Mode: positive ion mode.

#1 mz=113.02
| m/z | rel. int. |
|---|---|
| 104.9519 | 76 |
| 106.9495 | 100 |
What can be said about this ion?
Likely inorganic or metal-containing ion. A better scan would help confirm this. Estimated probability 0.70. Eluted at 11.5 min.

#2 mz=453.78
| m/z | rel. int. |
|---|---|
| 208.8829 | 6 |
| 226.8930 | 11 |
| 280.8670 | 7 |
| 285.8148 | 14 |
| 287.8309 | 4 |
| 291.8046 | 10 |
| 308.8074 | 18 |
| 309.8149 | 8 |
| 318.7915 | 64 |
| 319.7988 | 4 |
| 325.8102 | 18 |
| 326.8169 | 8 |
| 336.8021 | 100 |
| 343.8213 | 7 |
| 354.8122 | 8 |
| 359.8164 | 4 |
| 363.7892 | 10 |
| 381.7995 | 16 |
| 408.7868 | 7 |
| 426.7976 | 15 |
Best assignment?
Likely inorganic or metal-containing ion. Estimated probability 0.80. Eluted at 11.5 min.

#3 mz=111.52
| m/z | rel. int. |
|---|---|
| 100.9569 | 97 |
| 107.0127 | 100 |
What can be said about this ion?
Likely inorganic or metal-containing ion. A better scan would help confirm this. Estimated probability 0.78. Eluted at 11.4 min.

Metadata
Instrument: qExactive
Study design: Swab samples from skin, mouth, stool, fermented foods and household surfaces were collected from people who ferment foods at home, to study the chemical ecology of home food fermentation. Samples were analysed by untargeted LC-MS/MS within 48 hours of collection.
Run type: blank
Method: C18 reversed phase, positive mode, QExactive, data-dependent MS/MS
Data set: Fermentation Festival Samples GNPS
